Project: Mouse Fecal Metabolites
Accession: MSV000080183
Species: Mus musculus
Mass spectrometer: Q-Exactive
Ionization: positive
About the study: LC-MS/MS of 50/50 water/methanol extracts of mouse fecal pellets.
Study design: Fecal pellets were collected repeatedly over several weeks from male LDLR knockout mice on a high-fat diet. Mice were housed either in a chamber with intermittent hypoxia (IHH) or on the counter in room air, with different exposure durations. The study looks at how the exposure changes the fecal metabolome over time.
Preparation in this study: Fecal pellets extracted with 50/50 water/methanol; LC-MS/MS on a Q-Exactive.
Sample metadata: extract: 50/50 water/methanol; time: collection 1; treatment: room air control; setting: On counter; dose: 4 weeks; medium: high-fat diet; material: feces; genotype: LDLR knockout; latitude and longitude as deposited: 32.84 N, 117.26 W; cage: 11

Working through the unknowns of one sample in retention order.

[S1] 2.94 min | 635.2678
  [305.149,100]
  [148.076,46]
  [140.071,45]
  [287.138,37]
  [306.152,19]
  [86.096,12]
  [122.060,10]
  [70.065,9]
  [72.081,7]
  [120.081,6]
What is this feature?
Low-mass fragments fit 120.081 C8H10N+, 86.096 C5H12N+, 72.081 C4H10N+, 70.065 C4H8N+.

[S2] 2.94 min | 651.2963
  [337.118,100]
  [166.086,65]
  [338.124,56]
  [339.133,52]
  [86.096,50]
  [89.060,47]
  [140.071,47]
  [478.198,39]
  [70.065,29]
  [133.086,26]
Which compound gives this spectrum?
Best ion formula, uncertain: C34H43N4O9+. This scan alone may not settle the call.
Annotated peaks: 339.133 = C19H19N2O4+; 338.124 = C16H20NO7+; 337.118 = C19H17N2O4+; 166.086 = C9H12NO2+; 140.071 = C7H10NO2+; 86.096 = C5H12N+; 70.065 = C4H8N+

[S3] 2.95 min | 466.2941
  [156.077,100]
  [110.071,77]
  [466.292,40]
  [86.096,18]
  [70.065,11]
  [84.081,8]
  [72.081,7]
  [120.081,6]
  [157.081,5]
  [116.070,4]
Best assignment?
Best ion formula, uncertain: C24H40N3O6+.
Annotated peaks: 466.292 = C24H40N3O6+ (precursor); 156.077 = C6H10N3O2+; 120.081 = C8H10N+; 116.070 = C5H10NO2+; 110.071 = C5H8N3+; 86.096 = C5H12N+; 84.081 = C5H10N+; 72.081 = C4H10N+; 70.065 = C4H8N+

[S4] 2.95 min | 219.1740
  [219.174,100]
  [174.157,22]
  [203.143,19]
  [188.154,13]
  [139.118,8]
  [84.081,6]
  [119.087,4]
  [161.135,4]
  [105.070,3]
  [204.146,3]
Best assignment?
Low-mass fragments fit 105.070 C8H9+.

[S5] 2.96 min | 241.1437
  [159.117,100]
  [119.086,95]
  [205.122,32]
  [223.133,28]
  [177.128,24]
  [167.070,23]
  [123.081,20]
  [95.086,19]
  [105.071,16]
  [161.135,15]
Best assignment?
Precursor loses H2O to 223.133, 2 H2O to 205.122, CH2O2 + H2O to 177.128, C6H10O4 to 95.086. Low-mass fragments fit 119.086 C9H11+, 105.071 C8H9+, 95.086 C7H11+.

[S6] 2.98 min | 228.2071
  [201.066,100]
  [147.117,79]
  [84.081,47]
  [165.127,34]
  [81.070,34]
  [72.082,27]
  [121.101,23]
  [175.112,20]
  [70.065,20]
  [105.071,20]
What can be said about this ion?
Best ion formula, uncertain: C12H26N3O+. The call may need more than this one scan.
Annotated peaks: 121.101 = C9H13+; 105.071 = C8H9+; 84.081 = C5H10N+; 81.070 = C6H9+; 72.082 = C4H10N+; 70.065 = C4H8N+

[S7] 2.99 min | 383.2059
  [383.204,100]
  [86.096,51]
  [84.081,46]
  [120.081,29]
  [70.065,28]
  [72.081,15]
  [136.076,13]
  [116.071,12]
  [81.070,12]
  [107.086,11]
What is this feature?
Low-mass fragments fit 120.081 C8H10N+, 116.071 C5H10NO2+, 107.086 C8H11+, 86.096 C5H12N+, 84.081 C5H10N+, 81.070 C6H9+, 72.081 C4H10N+, 70.065 C4H8N+.

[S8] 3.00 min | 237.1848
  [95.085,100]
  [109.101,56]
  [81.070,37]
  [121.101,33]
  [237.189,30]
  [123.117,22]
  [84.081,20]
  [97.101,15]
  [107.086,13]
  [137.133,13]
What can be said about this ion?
Low-mass fragments fit 137.133 C10H17+, 123.117 C9H15+, 121.101 C9H13+, 109.101 C8H13+, 107.086 C8H11+, 97.101 C7H13+, 95.085 C7H11+, 81.070 C6H9+.

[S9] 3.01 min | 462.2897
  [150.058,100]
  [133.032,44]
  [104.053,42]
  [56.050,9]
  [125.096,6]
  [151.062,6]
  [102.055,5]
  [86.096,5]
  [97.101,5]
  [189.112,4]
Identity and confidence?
Best ion formula, uncertain: C23H44NO6S+.
Annotated peaks: 189.112 = C9H17O4+; 150.058 = C5H12NO2S+; 133.032 = C5H9O2S+; 125.096 = C8H13O+; 104.053 = C4H10NS+; 102.055 = C4H8NO2+; 97.101 = C7H13+; 86.096 = C5H12N+; 56.050 = C3H6N+

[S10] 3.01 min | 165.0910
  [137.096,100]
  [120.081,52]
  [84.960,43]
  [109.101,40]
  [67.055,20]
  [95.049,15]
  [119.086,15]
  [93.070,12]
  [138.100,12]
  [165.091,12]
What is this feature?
Precursor loses CO to 137.096, CH2O2 to 119.086. Low-mass fragments fit 120.081 C8H10N+, 119.086 C9H11+, 109.101 C8H13+, 93.070 C7H9+, 67.055 C5H7+.

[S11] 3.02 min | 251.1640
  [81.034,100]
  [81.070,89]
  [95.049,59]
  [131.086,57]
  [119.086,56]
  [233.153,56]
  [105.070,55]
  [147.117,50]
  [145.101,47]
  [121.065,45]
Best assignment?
Precursor loses H2O to 233.153. Low-mass fragments fit 147.117 C11H15+, 145.101 C11H13+, 131.086 C10H11+, 119.086 C9H11+, 105.070 C8H9+, 81.070 C6H9+.

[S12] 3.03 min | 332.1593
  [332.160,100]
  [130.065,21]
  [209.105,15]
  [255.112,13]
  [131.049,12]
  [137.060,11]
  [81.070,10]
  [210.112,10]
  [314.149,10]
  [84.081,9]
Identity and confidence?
Ion C17H22N3O4+, likely [M+H]+ of C17H21N3O4; structure open. This scan alone may not settle the call.
Annotated peaks: 332.160 = C17H22N3O4+ (precursor); 314.149 = C17H20N3O3+ (H2O lost); 255.112 = C15H15N2O2+ (C2H7NO2 lost); 210.112 = C11H16NO3+; 137.060 = C8H9O2+; 131.049 = C9H7O+; 130.065 = C9H8N+; 84.081 = C5H10N+; 81.070 = C6H9+
Ranked candidates for C17H18N2O4 [M+NH4]+: DMCM, CCc1c(C(=O)OC)ncc2[nH]c3cc(OC)c(OC)cc3c12 (0.15); not listed (0.85)

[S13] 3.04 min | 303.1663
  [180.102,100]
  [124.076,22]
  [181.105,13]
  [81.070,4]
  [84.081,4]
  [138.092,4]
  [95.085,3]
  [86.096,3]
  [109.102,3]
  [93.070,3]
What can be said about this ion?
Candidate ion formulas, none certain: C12H23N4O5+ 0.18.

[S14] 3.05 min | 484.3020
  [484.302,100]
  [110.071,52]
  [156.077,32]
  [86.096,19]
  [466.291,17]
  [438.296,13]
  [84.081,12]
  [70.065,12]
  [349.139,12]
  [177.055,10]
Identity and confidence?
Ion C24H42N3O7+, likely [M+H]+ of C24H41N3O7; structure open. This scan alone may not settle the call.
Annotated peaks: 484.302 = C24H42N3O7+ (precursor); 466.291 = C24H40N3O6+ (H2O lost); 438.296 = C23H40N3O5+ (CH2O2 lost); 177.055 = C10H9O3+; 156.077 = C6H10N3O2+; 110.071 = C5H8N3+; 86.096 = C5H12N+; 84.081 = C5H10N+; 70.065 = C4H8N+

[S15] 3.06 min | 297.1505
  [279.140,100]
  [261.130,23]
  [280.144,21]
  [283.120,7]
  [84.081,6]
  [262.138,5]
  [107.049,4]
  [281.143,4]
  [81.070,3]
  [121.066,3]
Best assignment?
Best ion formula, uncertain: C19H21O3+. This scan alone may not settle the call.

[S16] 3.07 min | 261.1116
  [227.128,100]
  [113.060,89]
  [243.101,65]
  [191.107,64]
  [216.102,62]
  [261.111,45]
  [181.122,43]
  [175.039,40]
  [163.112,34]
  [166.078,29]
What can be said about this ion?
Ion C15H17O4+, likely [M+H]+ of C15H16O4; structure open.
Annotated peaks: 261.111 = C15H17O4+ (precursor); 243.101 = C15H15O3+ (H2O lost); 191.107 = C12H15O2+ (C3H2O2 lost); 175.039 = C10H7O3+ (C5H10O lost); 163.112 = C11H15O+ (C4H2O3 lost); 113.060 = C6H9O2+

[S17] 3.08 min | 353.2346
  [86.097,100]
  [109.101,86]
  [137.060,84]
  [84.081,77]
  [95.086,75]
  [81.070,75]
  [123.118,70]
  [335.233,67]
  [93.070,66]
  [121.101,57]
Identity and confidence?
Low-mass fragments fit 121.101 C9H13+, 109.101 C8H13+, 95.086 C7H11+, 93.070 C7H9+, 86.097 C5H12N+, 84.081 C5H10N+, 81.070 C6H9+.

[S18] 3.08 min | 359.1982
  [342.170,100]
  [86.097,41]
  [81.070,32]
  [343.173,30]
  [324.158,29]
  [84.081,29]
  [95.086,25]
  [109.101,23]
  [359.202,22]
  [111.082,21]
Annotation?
Ion formula C20H27N2O4+; adduct and structure open. This scan alone may not settle the call.
Annotated peaks: 342.170 = C20H24NO4+ (NH3 lost); 324.158 = C20H22NO3+ (H2O + NH3 lost); 111.082 = C7H11O+; 109.101 = C8H13+; 95.086 = C7H11+; 86.097 = C5H12N+; 84.081 = C5H10N+; 81.070 = C6H9+

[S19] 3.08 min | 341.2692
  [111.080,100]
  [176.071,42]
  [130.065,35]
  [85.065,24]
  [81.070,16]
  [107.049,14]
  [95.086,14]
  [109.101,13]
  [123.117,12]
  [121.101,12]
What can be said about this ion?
Low-mass fragments fit 130.065 C9H8N+, 123.117 C9H15+, 121.101 C9H13+, 109.101 C8H13+, 95.086 C7H11+, 81.070 C6H9+.

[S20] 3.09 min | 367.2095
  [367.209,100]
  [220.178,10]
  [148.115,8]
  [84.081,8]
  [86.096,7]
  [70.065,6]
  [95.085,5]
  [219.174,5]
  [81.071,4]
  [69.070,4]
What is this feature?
Low-mass fragments fit 95.085 C7H11+, 86.096 C5H12N+, 84.081 C5H10N+, 81.071 C6H9+, 70.065 C4H8N+, 69.070 C5H9+.

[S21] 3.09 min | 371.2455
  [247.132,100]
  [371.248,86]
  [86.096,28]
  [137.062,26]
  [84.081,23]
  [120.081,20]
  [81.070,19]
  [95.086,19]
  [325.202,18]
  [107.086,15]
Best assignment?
Precursor loses C2H6O to 325.202. Low-mass fragments fit 120.081 C8H10N+, 107.086 C8H11+, 95.086 C7H11+, 86.096 C5H12N+, 84.081 C5H10N+, 81.070 C6H9+.

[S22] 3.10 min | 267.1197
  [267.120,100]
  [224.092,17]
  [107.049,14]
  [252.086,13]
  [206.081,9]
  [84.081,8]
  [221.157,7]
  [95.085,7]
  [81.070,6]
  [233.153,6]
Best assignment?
Low-mass fragments fit 95.085 C7H11+, 84.081 C5H10N+, 81.070 C6H9+.

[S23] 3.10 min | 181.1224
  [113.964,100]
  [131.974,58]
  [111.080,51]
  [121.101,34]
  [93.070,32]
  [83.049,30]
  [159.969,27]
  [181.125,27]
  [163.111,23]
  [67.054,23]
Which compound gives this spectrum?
Ion formula C11H17O2+; adduct and structure open.
Annotated peaks: 163.111 = C11H15O+ (H2O lost); 121.101 = C9H13+ (C2H4O2 lost); 111.080 = C7H11O+ (C4H6O lost); 93.070 = C7H9+ (C4H8O2 lost); 83.049 = C5H7O+ (C6H10O lost); 67.054 = C5H7+

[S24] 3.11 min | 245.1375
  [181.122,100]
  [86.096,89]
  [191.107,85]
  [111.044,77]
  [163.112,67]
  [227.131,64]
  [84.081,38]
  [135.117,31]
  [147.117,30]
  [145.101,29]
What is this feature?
Precursor loses 3 H2O to 191.107, CH2O2 + H2O to 181.122. Low-mass fragments fit 147.117 C11H15+, 145.101 C11H13+, 135.117 C10H15+, 86.096 C5H12N+, 84.081 C5H10N+.

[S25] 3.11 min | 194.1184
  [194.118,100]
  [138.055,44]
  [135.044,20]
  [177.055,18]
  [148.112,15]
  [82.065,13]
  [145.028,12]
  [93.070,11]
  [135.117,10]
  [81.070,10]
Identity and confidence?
Ion C11H16NO2+, likely [M+H]+ of C11H15NO2; structure open.
Annotated peaks: 194.118 = C11H16NO2+ (precursor); 148.112 = C10H14N+ (CH2O2 lost); 138.055 = C7H8NO2+ (C4H8 lost); 135.117 = C10H15+ (CHNO2 lost); 135.044 = C8H7O2+ (C3H9N lost); 93.070 = C7H9+; 82.065 = C5H8N+; 81.070 = C6H9+

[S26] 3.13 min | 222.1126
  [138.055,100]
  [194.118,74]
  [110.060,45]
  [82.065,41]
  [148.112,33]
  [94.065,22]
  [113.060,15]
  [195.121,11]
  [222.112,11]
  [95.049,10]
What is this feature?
Ion C12H16NO3+, likely [M+H]+ of C12H15NO3; structure open.
Annotated peaks: 222.112 = C12H16NO3+ (precursor); 194.118 = C11H16NO2+ (CO lost); 148.112 = C10H14N+ (C2H2O3 lost); 138.055 = C7H8NO2+ (C5H8O lost); 113.060 = C6H9O2+; 110.060 = C6H8NO+; 95.049 = C6H7O+; 94.065 = C6H8N+; 82.065 = C5H8N+

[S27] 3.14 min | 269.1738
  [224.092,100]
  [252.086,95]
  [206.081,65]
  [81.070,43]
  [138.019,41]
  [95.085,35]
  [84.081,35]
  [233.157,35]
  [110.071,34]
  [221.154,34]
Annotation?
Low-mass fragments fit 95.085 C7H11+, 84.081 C5H10N+, 81.070 C6H9+.

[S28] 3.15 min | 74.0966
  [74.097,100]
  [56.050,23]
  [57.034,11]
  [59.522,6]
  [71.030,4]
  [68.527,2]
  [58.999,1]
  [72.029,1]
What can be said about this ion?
Best ion formula, uncertain: C4H12N+. This scan alone may not settle the call.

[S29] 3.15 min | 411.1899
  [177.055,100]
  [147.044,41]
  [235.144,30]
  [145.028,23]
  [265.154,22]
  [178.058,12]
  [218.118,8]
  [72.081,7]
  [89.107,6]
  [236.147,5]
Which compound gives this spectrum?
[M+H]+ of C23H26N2O5, probably COc1cc(C=CC(=O)NCCCCNC(=O)C=Cc2ccc(O)cc2)ccc1O.
Annotated peaks: 265.154 = C14H21N2O3+; 235.144 = C13H19N2O2+ (*NCCCCNC(=O)C=Cc1ccc(O)cc1); 218.118 = C13H16NO2+ (*CCCCNC(=O)C=Cc1ccc(O)cc1); 177.055 = C10H9O3+ feruloyl acylium; 147.044 = C9H7O2+ coumaroyl acylium; 145.028 = C9H5O2+; 89.107 = C4H13N2+; 72.081 = C4H10N+
Ranked candidates for C23H26N2O5 [M+H]+: COc1cc(C=CC(=O)NCCCCNC(=O)C=Cc2ccc(O)cc2)ccc1O (0.71); Coumaroyl feruloylputrescine, COc1cc(C=CC(=O)N(CCCCN)C(=O)C=Cc2ccc(O)cc2)ccc1O (0.04); not listed (0.25)

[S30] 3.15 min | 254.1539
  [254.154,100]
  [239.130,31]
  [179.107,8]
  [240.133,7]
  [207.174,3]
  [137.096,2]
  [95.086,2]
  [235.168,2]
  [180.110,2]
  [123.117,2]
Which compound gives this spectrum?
Best ion formula, uncertain: C17H20NO+.
Annotated peaks: 254.154 = C17H20NO+ (precursor); 137.096 = C9H13O+; 123.117 = C9H15+; 95.086 = C7H11+

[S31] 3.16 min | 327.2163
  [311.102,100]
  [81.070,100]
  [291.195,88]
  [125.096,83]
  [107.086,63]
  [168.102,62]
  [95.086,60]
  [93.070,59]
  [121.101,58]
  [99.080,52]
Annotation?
Precursor loses 2 H2O to 291.195. Low-mass fragments fit 121.101 C9H13+, 107.086 C8H11+, 95.086 C7H11+, 93.070 C7H9+, 81.070 C6H9+.

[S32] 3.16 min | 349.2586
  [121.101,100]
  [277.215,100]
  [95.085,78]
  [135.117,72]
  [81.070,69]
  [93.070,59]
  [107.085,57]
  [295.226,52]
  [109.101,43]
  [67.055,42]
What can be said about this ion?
Precursor loses 3 H2O to 295.226. Low-mass fragments fit 135.117 C10H15+, 121.101 C9H13+, 109.101 C8H13+, 107.085 C8H11+, 95.085 C7H11+, 93.070 C7H9+, 81.070 C6H9+, 67.055 C5H7+.

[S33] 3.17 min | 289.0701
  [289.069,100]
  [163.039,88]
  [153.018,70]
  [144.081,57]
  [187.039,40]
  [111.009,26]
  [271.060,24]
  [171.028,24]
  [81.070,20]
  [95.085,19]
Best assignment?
Precursor loses H2O to 271.060. Low-mass fragments fit 111.009 C5H3O3+, 95.085 C7H11+, 81.070 C6H9+.

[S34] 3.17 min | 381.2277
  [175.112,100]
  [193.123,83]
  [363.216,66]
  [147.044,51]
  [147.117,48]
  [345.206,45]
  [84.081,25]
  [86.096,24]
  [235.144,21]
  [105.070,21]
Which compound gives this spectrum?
Candidate ion formulas, none certain: C22H29N4O2+ 0.44. Precursor loses H2O to 363.216, 2 H2O to 345.206. Low-mass fragments fit 147.117 C11H15+, 105.070 C8H9+, 86.096 C5H12N+, 84.081 C5H10N+.
